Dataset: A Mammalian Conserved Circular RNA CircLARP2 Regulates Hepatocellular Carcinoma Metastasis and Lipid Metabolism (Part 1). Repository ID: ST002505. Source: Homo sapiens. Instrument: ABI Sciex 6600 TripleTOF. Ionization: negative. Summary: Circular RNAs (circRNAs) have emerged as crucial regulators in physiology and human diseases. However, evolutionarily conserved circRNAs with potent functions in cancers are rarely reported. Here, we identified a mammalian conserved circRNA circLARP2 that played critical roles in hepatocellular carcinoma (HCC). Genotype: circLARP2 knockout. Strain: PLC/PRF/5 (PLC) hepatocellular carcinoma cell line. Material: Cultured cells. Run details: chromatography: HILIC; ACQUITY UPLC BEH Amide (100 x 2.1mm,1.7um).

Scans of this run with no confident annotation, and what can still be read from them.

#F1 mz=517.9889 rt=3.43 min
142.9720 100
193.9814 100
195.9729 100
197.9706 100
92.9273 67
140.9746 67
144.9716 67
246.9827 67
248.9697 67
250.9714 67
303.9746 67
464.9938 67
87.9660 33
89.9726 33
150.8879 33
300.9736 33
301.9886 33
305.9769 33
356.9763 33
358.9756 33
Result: Reads as inorganic or metal-containing ion. The spectrum may be mixed.

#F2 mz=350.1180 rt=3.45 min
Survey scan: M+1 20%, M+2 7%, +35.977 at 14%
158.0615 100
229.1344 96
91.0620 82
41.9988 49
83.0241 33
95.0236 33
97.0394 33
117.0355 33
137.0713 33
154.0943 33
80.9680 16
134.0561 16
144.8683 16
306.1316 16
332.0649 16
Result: Tentative formulas, best first: C16H20N3O4S- 0.83. The first would be C16H21N3O4S as [M-H]-. Assuming C16H20N3O4S-: main product ions: 229.1344 C14H17N2O-, 158.0615 C10H8NO-, 137.0713 C7H9N2O-, 134.0561 C3H8N3O3-, 117.0355 C8H5O-, 97.0394 C4H5N2O-, 95.0236 C4H3N2O-, 83.0241 C3H3N2O-, 41.9988 CNO-.

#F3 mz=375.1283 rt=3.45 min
255.0905 100
158.0598 60 C10H8NO-
154.1013 40
212.0803 40 C12H10N3O-
229.1429 40 C13H17N4-
92.9300 20
134.0431 20
241.0693 20
Result: [M-H]- of C17H20N4O6; best candidate, uncertain: Riboflavin, Cc1cc2nc3c(=O)[nH]c(=O)nc-3n(CC(O)C(O)C(O)CO)c2cc1C. Class: Pteridines and derivatives.
Candidates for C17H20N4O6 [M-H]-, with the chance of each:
- Riboflavin, Cc1cc2nc3c(=O)[nH]c(=O)nc-3n(CC(O)C(O)C(O)CO)c2cc1C, p=0.65
- Cc1ccc2c(nc3c(=O)[nH]c(=O)nc-3n2CC(O)C(O)C(O)CO)c1C, p=0.06
- something else, p=0.29

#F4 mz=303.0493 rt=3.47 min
135.0307 100
267.0706 36 C10H11N4O5- (loss of HCl)
Result: Likely Inosine, O=c1nc[nH]c2c1ncn2C1OC(CO)C(O)C1O (C10H12N4O5, [M+Cl]-).
Candidates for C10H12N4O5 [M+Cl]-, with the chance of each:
- Inosine, O=c1nc[nH]c2c1ncn2C1OC(CO)C(O)C1O, p=0.78
- something else, p=0.22

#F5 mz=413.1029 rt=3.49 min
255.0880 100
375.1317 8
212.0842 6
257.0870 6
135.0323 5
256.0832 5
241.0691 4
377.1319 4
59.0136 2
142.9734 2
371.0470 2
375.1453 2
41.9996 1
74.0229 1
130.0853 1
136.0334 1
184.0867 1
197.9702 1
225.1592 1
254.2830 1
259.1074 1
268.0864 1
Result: [M+Cl]- of C17H20N4O6; best candidate, uncertain: Riboflavin, Cc1cc2nc3c(=O)[nH]c(=O)nc-3n(CC(O)C(O)C(O)CO)c2cc1C. The selected precursor is its M+2 isotope peak.

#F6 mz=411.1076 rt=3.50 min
255.0880 100
375.1262 7 C17H19N4O6- (loss of HCl)
212.0862 5 C5H14N3O6-
256.0899 3
241.0713 3
257.1051 1
Result: Likely Riboflavin, Cc1cc2nc3c(=O)[nH]c(=O)nc-3n(CC(O)C(O)C(O)CO)c2cc1C (C17H20N4O6, [M+Cl]-). Class: Pteridines and derivatives.
Candidates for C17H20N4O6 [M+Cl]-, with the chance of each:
- Riboflavin, Cc1cc2nc3c(=O)[nH]c(=O)nc-3n(CC(O)C(O)C(O)CO)c2cc1C, p=0.75
- Cc1cc2nc(-c3nnco3)c(=O)n(CC(O)C(O)C(O)CO)c2cc1C, p=0.07
- Cc1cc(CC(O)C(O)C(O)CO)c2nc3[nH]c(=O)[nH]c(=O)c3nc2c1C, p=0.05
- Cc1cc2nc3[nH]c(=O)n(CC(O)C(O)C(O)CO)c(=O)c3nc2cc1C, p=0.05
- Cc1cccc2c1nc1c(=O)n(C)c(=O)nc-1n2CC(O)C(O)C(O)CO, p=0.04
- something else, p=0.04

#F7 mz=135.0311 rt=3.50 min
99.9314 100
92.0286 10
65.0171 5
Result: Best ion formula, uncertain: C5H3N4O-. A better scan would help confirm this. Some main peaks are unassigned, so the spectrum may be mixed. The spectrum may be mixed.

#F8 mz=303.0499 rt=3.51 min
135.0323 100 C4H8ClN2O-
267.0752 46
92.0246 2
Result: Likely Inosine, O=c1nc[nH]c2c1ncn2C1OC(CO)C(O)C1O (C10H12N4O5, [M+Cl]-).
Candidates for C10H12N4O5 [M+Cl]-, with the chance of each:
- Inosine, O=c1nc[nH]c2c1ncn2C1OC(CO)C(O)C1O, p=0.78
- something else, p=0.22

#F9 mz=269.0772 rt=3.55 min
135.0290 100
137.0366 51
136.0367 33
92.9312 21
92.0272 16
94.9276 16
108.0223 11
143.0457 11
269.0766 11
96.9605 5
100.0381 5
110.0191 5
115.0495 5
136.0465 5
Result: Tentative formulas, best first: C11H13N2O6- 0.88. The first would be C11H14N2O6 as [M-H]-. Assuming C11H13N2O6-: fragments: 143.0457 C5H7N2O3-, 137.0366 C6H5N2O2-, 135.0290 C4H7O5-, 115.0495 C4H7N2O2-.

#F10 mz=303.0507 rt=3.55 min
135.0323 100 C4H8ClN2O-
267.0751 45
108.0208 2
Result: Likely Inosine, O=c1nc[nH]c2c1ncn2C1OC(CO)C(O)C1O (C10H12N4O5, [M+Cl]-).
Candidates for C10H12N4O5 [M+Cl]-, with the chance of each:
- Inosine, O=c1nc[nH]c2c1ncn2C1OC(CO)C(O)C1O, p=0.78
- something else, p=0.22

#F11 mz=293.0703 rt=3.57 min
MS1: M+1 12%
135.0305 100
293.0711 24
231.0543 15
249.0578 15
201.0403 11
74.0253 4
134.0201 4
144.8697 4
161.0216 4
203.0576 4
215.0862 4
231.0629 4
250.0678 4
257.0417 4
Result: Tentative formulas, best first: C12H13N4O3S- 0.45.

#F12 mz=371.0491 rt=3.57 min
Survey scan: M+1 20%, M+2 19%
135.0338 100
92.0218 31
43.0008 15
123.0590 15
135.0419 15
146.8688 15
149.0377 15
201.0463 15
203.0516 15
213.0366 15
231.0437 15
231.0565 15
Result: Tentative formulas, best first: C13H15N4O5S2- 0.27.

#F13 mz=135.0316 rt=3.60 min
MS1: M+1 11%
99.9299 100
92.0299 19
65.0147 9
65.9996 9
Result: Best ion formula, uncertain: C5H3N4O-. A better scan would help confirm this. Some main peaks are unassigned, so the spectrum may be mixed.

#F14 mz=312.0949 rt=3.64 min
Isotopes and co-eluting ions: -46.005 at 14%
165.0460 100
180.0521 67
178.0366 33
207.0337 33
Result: Composition C11H14N5O6-; not identified further. A better scan would help confirm this.

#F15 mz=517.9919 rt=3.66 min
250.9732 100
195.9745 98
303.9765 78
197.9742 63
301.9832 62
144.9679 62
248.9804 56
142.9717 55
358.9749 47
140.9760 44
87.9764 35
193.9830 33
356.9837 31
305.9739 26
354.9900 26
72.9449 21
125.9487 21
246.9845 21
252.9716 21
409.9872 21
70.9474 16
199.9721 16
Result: Reads as inorganic or metal-containing ion. The spectrum may be mixed.

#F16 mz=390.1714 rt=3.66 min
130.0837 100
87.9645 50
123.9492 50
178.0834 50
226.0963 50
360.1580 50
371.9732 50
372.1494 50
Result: Best ion formula, uncertain: C16H28N3O6S-. This ion alone may not settle the call.

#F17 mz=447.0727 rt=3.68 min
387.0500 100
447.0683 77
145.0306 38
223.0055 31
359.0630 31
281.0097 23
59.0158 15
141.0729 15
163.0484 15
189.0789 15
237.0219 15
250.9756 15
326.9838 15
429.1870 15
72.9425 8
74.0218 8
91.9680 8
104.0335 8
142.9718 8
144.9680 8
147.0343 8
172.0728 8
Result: Neutral losses: C2H4O2 to 387.0500. Fragments with one fitting formula: 104.0335 C3H6NO3-. The spectrum may be mixed.

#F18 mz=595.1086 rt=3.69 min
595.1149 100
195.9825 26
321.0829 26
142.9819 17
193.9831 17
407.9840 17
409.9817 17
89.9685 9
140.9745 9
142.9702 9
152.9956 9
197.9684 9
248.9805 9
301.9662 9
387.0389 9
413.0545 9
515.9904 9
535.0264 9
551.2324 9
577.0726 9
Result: Reads as inorganic or metal-containing ion.

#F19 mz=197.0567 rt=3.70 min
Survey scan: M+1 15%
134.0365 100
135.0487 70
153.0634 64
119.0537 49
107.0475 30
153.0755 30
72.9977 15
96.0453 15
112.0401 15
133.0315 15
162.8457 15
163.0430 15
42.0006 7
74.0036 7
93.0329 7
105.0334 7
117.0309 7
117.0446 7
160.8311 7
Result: Best ion formula, uncertain: C8H9N2O4-. A better scan would help confirm this.

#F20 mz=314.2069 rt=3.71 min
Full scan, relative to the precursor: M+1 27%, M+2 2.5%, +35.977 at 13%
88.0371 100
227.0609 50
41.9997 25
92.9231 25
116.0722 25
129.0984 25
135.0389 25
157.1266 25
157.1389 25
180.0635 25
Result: Composition C15H28N3O4-; not identified further. A better scan would help confirm this. Some main peaks are unassigned, so the spectrum may be mixed.

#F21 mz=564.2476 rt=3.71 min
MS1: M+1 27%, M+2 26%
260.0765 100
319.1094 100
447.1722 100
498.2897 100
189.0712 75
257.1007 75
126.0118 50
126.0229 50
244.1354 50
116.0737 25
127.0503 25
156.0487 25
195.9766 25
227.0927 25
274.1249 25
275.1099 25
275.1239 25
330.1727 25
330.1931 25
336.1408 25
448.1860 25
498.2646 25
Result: Tentative formulas, best first: C25H42NO11S- 0.15.

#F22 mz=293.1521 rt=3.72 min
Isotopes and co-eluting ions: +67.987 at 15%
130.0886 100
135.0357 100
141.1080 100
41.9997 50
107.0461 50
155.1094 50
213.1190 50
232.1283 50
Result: Best ion formula, uncertain: C15H21N2O4-. A better scan would help confirm this. Some main peaks are unassigned, so the spectrum may be mixed.
